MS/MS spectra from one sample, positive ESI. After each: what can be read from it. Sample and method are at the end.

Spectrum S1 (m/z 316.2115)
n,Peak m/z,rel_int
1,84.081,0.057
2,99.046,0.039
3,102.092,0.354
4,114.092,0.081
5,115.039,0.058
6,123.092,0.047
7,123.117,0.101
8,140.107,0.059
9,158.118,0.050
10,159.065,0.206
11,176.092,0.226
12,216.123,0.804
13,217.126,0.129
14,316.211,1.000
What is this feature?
Tentatively COC(=O)CCC(=O)OCCN1C(C)(C)CC(O)CC1(C)C (C16H29NO5, [M+H]+). Retention time: 1.4 min.
Candidates for C16H29NO5 [M+H]+, with the chance of each: COC(=O)CCC(=O)OCCN1C(C)(C)CC(O)CC1(C)C: 63% | C=C(CC(=O)OC)OOCCN1C(C)(C)CC(O)CC1(C)C: 6% | COC(=O)CCC(=O)OCCN1C(C)(C)CCC(O)C1(C)C: 3% | not listed: 28%
Annotated peaks: 316.211 C16H30NO5+ precursor | 216.123 C10H18NO4+ | 176.092 C7H14NO4+ | 159.065 C7H11O4+ | 158.118 C8H16NO2+ | 140.107 C8H14NO+ | 123.117 C9H15+ | 115.039 C5H7O3+ | 114.092 C6H12NO+ | 102.092 C5H12NO+ | 84.081 C5H10N+

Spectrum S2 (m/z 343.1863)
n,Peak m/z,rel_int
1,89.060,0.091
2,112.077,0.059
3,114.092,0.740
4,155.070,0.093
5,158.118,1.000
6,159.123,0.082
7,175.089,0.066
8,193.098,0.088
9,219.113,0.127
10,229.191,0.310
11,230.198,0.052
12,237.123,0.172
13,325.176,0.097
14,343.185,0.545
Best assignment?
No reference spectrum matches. Formula candidates: C16H27N2O6+ (70% of fragment height). If right, neutral C16H26N2O6, [M+H]+. Under C16H27N2O6+: fragment formulas: 325.176 C16H25N2O5+, 237.123 C12H17N2O3+, 229.191 C12H25N2O2+, 193.098 C10H13N2O2+, 158.118 C8H16NO2+, 114.092 C6H12NO+, 89.060 C4H9O2+. Retention time: 1.4 min.

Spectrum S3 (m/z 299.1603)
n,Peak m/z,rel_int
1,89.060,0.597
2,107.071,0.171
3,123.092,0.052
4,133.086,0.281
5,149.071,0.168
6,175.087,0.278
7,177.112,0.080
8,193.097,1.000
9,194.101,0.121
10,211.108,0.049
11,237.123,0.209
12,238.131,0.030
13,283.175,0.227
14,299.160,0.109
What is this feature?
Ion formula probably C14H23N2O5+. A better scan would help confirm this. Retention time: 1.4 min.
Annotated peaks: 299.160 C14H23N2O5+ precursor | 237.123 C12H17N2O3+ | 211.108 C10H15N2O3+ | 193.097 C10H13N2O2+ | 177.112 C8H17O4+ | 133.086 C6H13O3+ | 123.092 C7H11N2+ | 107.071 C4H11O3+ | 89.060 C4H9O2+

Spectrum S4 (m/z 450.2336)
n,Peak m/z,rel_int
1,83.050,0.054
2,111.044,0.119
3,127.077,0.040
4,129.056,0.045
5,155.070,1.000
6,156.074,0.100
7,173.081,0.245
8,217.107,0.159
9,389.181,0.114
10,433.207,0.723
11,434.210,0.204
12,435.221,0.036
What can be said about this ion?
[M+NH4]+ of C20H32O10, probably 1,4,7,14,17,20-hexaoxacyclohexacosane-8,13,21,26-tetrone, O=C1CCCCC(=O)OCCOCCOC(=O)CCCCC(=O)OCCOCCO1. Class: Carboxylic acids and derivatives. Retention time: 1.5 min.
Candidates for C20H32O10 [M+NH4]+, with the chance of each: 1,4,7,14,17,20-hexaoxacyclohexacosane-8,13,21,26-tetrone, O=C1CCCCC(=O)OCCOCCOC(=O)CCCCC(=O)OCCOCCO1: 74% | not listed: 26%
Annotated peaks: 433.207 C20H33O10+ | 389.181 C18H29O9+ | 217.107 C10H17O5+ | 127.077 C7H11O2+ | 111.044 C6H7O2+ | 83.050 C5H7O+

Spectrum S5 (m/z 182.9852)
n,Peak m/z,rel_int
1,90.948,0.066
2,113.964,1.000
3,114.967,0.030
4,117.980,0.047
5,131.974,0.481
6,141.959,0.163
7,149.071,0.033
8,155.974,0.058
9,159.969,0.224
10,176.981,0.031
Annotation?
Reads as inorganic or metal-containing ion. Retention time: 1.5 min.

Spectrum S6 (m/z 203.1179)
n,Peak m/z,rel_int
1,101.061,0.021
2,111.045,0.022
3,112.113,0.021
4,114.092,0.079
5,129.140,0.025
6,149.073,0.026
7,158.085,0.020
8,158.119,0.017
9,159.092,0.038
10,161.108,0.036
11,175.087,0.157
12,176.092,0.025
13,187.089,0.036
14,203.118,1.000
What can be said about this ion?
Composition C12H15N2O+; not identified further. A better scan would help confirm this. Retention time: 1.5 min.
Annotated peaks: 203.118 C12H15N2O+ precursor | 175.087 C10H11N2O+ | 161.108 C10H13N2+ | 159.092 C10H11N2+ | 158.085 C10H10N2+• | 114.092 C6H12NO+

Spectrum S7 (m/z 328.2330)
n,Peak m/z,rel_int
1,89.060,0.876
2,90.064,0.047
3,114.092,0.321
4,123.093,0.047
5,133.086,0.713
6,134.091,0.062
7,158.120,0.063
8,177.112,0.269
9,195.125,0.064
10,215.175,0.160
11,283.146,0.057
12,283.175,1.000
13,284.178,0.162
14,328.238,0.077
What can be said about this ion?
Ion formula probably C14H34NO7+. Class: Organooxygen compounds. Retention time: 1.5 min.
Annotated peaks: 328.238 C14H34NO7+ precursor | 283.175 C12H27O7+ | 177.112 C8H17O4+ | 133.086 C6H13O3+ | 89.060 C4H9O2+

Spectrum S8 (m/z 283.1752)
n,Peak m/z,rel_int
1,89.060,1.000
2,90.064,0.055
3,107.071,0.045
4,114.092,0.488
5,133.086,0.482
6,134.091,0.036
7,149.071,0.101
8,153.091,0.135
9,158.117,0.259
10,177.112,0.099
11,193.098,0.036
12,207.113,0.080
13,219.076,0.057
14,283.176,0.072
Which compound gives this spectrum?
Tentatively Hexaethylene glycol, OCCOCCOCCOCCOCCOCCO (C12H26O7, [M+H]+). Class: Organooxygen compounds. Retention time: 1.6 min.
Candidates for C12H26O7 [M+H]+, with the chance of each: Hexaethylene glycol, OCCOCCOCCOCCOCCOCCO: 65% | not listed: 35%
Annotated peaks: 283.176 C12H27O7+ precursor | 177.112 C8H17O4+ | 153.091 C9H13O2+ | 133.086 C6H13O3+ | 107.071 C4H11O3+ | 89.060 C4H9O2+

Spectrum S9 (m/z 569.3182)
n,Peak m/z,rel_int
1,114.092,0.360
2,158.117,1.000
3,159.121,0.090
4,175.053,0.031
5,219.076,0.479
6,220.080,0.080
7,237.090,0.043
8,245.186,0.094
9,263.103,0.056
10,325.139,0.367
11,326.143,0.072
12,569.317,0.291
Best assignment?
Ion formula probably C27H45N4O9+. Retention time: 1.6 min.
Annotated peaks: 569.317 C27H45N4O9+ precursor | 325.139 C15H21N2O6+ | 263.103 C13H15N2O4+ | 245.186 C12H25N2O3+ | 219.076 C11H11N2O3+ | 158.117 C8H16NO2+ | 114.092 C6H12NO+

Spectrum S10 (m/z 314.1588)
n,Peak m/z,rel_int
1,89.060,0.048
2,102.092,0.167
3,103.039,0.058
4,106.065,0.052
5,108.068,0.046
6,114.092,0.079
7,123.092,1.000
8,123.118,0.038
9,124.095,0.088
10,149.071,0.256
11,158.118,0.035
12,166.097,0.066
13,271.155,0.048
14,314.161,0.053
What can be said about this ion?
Ion formula probably C15H24NO6+. The call may need more than this one scan. Much of the strong signal is not assigned to this ion. Retention time: 1.6 min.

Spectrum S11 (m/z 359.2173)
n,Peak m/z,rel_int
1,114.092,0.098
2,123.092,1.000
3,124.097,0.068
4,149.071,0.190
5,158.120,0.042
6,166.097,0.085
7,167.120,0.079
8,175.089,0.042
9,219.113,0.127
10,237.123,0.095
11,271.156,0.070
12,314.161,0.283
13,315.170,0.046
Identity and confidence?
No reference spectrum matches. Formula: undetermined. Losses from the precursor: C2H7N to 314.161. Low-mass fragments fit 166.097 C8H12N3O+, 123.092 C7H11N2+. Retention time: 1.6 min.

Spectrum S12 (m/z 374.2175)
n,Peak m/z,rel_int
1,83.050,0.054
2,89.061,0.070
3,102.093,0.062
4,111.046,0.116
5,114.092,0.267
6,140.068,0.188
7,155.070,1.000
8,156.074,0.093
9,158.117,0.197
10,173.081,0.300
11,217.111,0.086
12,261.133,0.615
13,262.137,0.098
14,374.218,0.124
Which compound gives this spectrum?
Ion formula probably C18H32NO7+. The call may need more than this one scan. Retention time: 1.6 min.
Annotated peaks: 374.218 C18H32NO7+ precursor | 261.133 C12H21O6+ | 158.117 C8H16NO2+ | 114.092 C6H12NO+ | 83.050 C5H7O+

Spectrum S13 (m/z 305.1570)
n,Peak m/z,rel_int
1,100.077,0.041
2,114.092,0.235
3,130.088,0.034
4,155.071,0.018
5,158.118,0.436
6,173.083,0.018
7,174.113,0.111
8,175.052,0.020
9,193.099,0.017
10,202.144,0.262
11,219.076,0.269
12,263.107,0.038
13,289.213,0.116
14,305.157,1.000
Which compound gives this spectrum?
Composition C12H26NaO7+; not identified further. This ion alone may not settle the call. Much of the strong signal is not assigned to this ion. Retention time: 1.6 min.

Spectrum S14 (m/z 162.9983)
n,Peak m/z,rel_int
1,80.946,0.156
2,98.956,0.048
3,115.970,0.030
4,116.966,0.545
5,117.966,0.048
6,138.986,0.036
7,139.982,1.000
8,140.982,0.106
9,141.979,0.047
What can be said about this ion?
Reads as inorganic or metal-containing ion. Retention time: 1.7 min.

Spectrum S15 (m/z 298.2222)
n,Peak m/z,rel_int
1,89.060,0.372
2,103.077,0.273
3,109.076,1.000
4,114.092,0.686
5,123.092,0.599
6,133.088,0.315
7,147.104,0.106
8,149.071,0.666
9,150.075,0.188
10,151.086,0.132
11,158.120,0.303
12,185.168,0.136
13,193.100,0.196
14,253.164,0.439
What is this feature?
Ion formula probably C13H32NO6+. A better scan would help confirm this. Much of the strong signal is not assigned to this ion. Retention time: 1.7 min.

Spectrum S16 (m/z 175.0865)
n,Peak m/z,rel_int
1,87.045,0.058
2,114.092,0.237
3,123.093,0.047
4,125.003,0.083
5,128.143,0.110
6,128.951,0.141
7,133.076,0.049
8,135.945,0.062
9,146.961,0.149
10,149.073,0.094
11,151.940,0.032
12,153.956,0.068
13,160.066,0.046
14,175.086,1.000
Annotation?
Ion formula probably C10H11N2O+. The call may need more than this one scan. Retention time: 1.7 min.

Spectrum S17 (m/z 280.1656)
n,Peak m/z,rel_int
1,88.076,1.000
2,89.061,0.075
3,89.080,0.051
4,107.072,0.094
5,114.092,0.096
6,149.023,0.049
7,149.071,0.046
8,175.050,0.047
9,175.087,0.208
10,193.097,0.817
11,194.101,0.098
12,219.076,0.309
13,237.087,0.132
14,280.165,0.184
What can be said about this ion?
Ion formula probably C14H22N3O3+. Retention time: 1.7 min.
Annotated peaks: 280.165 C14H22N3O3+ precursor | 193.097 C10H13N2O2+ | 175.087 C10H11N2O+ | 149.023 C8H5O3+ | 114.092 C6H12NO+ | 88.076 C4H10NO+

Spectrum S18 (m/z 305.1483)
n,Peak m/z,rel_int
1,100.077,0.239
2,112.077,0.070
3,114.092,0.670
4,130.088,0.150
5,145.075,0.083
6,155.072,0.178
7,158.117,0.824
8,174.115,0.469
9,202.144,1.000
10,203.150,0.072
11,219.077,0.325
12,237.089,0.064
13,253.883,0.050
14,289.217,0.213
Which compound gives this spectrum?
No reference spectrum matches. Formula candidates: C16H21N2O4+ (67% of fragment height). Low-mass fragments fit 112.077 C6H10NO+. Retention time: 1.7 min.

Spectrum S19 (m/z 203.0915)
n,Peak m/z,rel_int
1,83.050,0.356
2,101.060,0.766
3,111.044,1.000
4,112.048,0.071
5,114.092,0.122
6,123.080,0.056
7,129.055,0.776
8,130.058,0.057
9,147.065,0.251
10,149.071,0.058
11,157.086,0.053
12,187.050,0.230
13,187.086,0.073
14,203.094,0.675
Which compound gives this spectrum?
Likely formula C9H14O5 ([M+H]+, ion C9H15O5+). Retention time: 1.7 min.
Candidates, with the chance of each: 6-(2,3-dihydroxypropoxy)-6-oxohexanoic acid, O=C(O)CCCCC(=O)OCC(O)CO as [M+H-H2O]+: 9% | 6-(oxiran-2-ylmethoxy)-6-oxohexanoic acid, O=C(O)CCCCC(=O)OCC1CO1 as [M+H]+: 3% | O=C1CCCCC(=O)OCC(O)CO1 as [M+H]+ (in silico): 3% | not listed: 85%
Annotated peaks: 203.094 C9H15O5+ precursor | 157.086 C8H13O3+ | 147.065 C6H11O4+ | 129.055 C6H9O3+ | 123.080 C8H11O+ | 111.044 C6H7O2+ | 101.060 C5H9O2+ | 83.050 C5H7O+

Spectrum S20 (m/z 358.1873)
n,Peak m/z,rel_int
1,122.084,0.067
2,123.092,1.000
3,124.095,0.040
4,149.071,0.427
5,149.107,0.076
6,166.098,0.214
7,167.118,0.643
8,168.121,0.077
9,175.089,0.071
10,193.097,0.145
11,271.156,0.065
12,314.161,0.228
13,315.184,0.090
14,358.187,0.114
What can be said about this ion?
Likely formula C18H23N5O3 ([M+H]+, ion C18H24N5O3+). Retention time: 1.7 min.
Annotated peaks: 358.187 C18H24N5O3+ precursor | 315.184 C17H23N4O2+ | 314.161 C16H20N5O2+ | 271.156 C15H19N4O+ | 193.097 C10H13N2O2+ | 167.118 C9H15N2O+ | 166.098 C8H12N3O+ | 149.107 C9H13N2+ | 123.092 C7H11N2+

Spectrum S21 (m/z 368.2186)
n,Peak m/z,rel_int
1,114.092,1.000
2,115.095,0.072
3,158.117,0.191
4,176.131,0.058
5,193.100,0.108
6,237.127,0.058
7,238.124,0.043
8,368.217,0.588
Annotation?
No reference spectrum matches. Formula candidates: C18H30N3O5+ (81% of fragment height). Retention time: 1.7 min.

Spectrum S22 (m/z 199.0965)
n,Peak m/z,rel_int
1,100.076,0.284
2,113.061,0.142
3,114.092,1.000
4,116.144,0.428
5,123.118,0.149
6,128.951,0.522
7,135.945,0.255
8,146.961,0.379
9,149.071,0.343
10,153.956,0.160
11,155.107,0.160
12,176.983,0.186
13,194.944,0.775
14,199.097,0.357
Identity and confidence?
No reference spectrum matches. Formula: undetermined. Losses from the precursor: CO2 to 155.107. Retention time: 1.7 min.

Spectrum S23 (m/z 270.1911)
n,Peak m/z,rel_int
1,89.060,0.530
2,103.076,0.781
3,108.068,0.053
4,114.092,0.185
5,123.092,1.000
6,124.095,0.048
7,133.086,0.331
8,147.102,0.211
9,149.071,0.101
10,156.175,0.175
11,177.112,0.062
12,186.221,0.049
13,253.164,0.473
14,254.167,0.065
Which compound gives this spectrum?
Composition C11H28NO6+; not identified further. Class: Organooxygen compounds. Retention time: 1.7 min.
Annotated peaks: 253.164 C11H25O6+ | 177.112 C8H17O4+ | 156.175 C10H22N+ | 147.102 C7H15O3+ | 133.086 C6H13O3+ | 103.076 C5H11O2+ | 89.060 C4H9O2+

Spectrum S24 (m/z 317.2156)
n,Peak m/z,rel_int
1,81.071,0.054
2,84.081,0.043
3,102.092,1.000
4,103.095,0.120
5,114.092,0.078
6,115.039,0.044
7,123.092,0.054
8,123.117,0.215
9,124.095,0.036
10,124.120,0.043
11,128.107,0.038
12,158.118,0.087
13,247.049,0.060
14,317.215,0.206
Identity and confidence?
Ion formula probably C16H30NO5+. What was isolated is the M+1 isotope of that ion. Retention time: 1.7 min.

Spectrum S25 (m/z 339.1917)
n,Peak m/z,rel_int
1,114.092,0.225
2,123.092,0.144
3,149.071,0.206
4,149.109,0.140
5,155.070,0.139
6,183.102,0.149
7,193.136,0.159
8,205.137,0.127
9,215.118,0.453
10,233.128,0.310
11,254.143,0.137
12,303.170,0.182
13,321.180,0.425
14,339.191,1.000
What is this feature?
Likely formula C17H26N2O5 ([M+H]+, ion C17H27N2O5+). A better scan would help confirm this. Retention time: 1.8 min.
Annotated peaks: 339.191 C17H27N2O5+ precursor | 321.180 C17H25N2O4+ | 303.170 C17H23N2O3+ | 254.143 C16H18N2O+• | 233.128 C13H17N2O2+ | 183.102 C10H15O3+ | 123.092 C7H11N2+ | 114.092 C6H12NO+

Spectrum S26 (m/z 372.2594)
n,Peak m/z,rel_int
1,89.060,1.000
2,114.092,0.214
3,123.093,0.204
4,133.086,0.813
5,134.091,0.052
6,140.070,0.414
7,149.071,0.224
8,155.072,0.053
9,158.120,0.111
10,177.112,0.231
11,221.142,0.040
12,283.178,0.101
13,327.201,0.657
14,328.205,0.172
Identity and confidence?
Composition C16H38NO8+; not identified further. Class: Organooxygen compounds. A better scan would help confirm this. Retention time: 1.8 min.
Annotated peaks: 327.201 C14H31O8+ | 177.112 C8H17O4+ | 133.086 C6H13O3+ | 89.060 C4H9O2+

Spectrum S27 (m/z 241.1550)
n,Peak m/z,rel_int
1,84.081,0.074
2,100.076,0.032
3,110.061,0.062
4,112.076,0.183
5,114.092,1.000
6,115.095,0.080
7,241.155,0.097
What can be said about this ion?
Likely formula C12H20N2O3 ([M+H]+, ion C12H21N2O3+). Retention time: 1.8 min.
Annotated peaks: 241.155 C12H21N2O3+ precursor | 114.092 C6H12NO+ | 112.076 C6H10NO+ | 110.061 C6H8NO+ | 84.081 C5H10N+

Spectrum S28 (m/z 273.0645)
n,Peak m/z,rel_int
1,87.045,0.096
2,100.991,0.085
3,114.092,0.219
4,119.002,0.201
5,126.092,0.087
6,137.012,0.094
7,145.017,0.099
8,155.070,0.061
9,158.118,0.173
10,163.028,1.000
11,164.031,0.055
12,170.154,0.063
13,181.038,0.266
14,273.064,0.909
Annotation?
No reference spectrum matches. Formula candidates: C11H14ClN2O4+ (74% of fragment height); C9H13N4O4S+ (71% of fragment height). Low-mass fragments fit 87.045 C4H7O2+. Retention time: 1.9 min.

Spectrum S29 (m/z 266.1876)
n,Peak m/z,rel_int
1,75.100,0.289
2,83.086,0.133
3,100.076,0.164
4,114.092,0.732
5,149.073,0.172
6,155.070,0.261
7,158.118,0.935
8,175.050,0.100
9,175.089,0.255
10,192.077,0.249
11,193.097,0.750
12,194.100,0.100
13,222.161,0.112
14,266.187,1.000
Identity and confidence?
Ion formula probably C14H24N3O2+. A better scan would help confirm this. Retention time: 1.9 min.
Annotated peaks: 266.187 C14H24N3O2+ precursor | 222.161 C12H20N3O+ | 193.097 C10H13N2O2+ | 158.118 C8H16NO2+ | 114.092 C6H12NO+ | 100.076 C5H10NO+ | 83.086 C6H11+

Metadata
Source: Homo sapiens
Acquired on: Q Exactive
Preparation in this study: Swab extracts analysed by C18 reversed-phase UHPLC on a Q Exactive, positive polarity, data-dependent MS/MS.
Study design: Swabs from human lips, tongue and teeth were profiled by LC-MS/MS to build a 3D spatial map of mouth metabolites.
Material: mouth swab
Method: C18 RP-UHPLC, Q Exactive, positive mode
Data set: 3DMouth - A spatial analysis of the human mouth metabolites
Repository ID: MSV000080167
